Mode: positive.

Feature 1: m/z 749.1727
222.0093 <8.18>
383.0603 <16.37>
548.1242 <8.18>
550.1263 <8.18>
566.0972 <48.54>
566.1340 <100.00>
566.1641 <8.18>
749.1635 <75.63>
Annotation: Ranked ion formulas (unconfirmed): C25H37N2O24+ (score 0.09, explains 100%). tR 4.7 min.

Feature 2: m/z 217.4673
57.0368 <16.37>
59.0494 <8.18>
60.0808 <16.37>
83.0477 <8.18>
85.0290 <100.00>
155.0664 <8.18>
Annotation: Not annotated. tR 4.5 min.

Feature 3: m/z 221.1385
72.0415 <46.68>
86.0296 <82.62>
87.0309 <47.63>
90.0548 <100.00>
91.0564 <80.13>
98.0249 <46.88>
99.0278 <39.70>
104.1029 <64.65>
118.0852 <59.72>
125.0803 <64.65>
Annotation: Not annotated. tR 4.5 min.

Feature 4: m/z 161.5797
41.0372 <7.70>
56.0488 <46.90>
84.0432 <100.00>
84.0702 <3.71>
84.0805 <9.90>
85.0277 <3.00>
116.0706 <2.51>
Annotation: Unassigned. The spectrum may be mixed. tR 4.7 min.

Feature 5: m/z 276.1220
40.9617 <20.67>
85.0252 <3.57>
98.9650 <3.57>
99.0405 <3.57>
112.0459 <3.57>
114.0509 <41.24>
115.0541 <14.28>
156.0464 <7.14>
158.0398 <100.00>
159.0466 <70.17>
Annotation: Ranked ion formulas (unconfirmed): C16H19FNS+ (score 0.24, explains 65%). tR 4.4 min.

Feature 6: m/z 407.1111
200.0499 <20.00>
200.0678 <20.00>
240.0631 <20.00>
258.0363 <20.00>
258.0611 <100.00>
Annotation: Ranked ion formulas (unconfirmed): C15H23N2O9S+ (score 0.10, explains 100%); C18H19N2O9+ (score 0.08, explains 100%). tR 4.6 min.

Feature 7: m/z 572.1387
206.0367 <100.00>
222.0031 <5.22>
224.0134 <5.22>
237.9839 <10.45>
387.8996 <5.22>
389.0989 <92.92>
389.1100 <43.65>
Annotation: Ranked ion formulas (unconfirmed): C25H27NNaO13+ (score 0.19, explains 94%). tR 4.7 min.

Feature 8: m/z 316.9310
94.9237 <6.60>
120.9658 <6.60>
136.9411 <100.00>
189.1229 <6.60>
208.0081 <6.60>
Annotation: Reads as inorganic or metal-containing ion. Confidence 0.65. tR 4.4 min.

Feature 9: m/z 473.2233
85.0264 <7.10>
156.0409 <7.10> C5H11KNO2+
182.0590 <14.21>
197.0243 <80.37>
218.1361 <28.42>
218.1465 <14.21>
232.1496 <7.10>
255.3008 <7.10>
256.0962 <100.00>
296.0229 <14.21>
Annotation: Tentative composition C20H38KN2O8+. Another ion of the same compound would help confirm this. Confidence 0.86. tR 4.5 min.

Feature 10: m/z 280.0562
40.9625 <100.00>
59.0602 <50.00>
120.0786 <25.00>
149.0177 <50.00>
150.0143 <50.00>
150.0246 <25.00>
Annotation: Tentative composition C9H16KNNaO5+. Another ion of the same compound would help confirm this. Some main peaks are unassigned, so the spectrum may be mixed. tR 4.6 min.

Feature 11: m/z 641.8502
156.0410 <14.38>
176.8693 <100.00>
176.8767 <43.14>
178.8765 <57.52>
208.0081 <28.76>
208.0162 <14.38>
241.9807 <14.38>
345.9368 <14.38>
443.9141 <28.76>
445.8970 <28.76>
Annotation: Reads as inorganic or metal-containing ion. Confidence 0.65. tR 4.4 min.

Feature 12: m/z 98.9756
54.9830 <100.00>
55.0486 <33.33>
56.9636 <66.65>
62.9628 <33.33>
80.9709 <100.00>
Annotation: Reads as inorganic or metal-containing ion. Confidence 0.65. tR 4.6 min.

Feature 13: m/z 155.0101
57.0283 <25.00>
80.9735 <100.00> H2O3P+ (C3H6O2 lost)
98.9830 <75.00> H4O4P+ (C3H4O lost)
Annotation: Likely formula C3H7O5P ([M+H]+, ion C3H8O5P+). Confidence 0.88. tR 4.6 min.
Ranked candidates for C3H7O5P [M+H]+: hydroxyacetone phosphate, CC(=O)COP(=O)(O)O (0.12); glycerol 1,2-cyclic phosphate, O=P1(O)OCC(CO)O1 (0.05); Propanoyl phosphate, CCC(=O)OP(=O)(O)O (0.05); something else (0.78)

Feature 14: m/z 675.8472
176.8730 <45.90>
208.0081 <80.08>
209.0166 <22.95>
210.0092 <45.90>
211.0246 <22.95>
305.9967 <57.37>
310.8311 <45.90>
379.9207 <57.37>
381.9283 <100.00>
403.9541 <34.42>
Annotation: Reads as inorganic or metal-containing ion. Confidence 0.65. tR 4.4 min.

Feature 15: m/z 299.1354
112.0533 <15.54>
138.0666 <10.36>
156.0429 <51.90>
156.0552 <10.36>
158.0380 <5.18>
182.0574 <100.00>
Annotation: Ranked ion formulas (unconfirmed): C10H24N2O6P+ (score 0.14, explains 92%). tR 4.4 min.

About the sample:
Species: Homo sapiens
Instrument: ABI Sciex 6600 TripleTOF
Study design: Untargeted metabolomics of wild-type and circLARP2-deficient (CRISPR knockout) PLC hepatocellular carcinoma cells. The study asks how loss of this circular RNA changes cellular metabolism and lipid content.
Genotype: wild type
Strain: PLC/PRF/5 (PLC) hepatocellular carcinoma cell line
Material: Cultured cells
Run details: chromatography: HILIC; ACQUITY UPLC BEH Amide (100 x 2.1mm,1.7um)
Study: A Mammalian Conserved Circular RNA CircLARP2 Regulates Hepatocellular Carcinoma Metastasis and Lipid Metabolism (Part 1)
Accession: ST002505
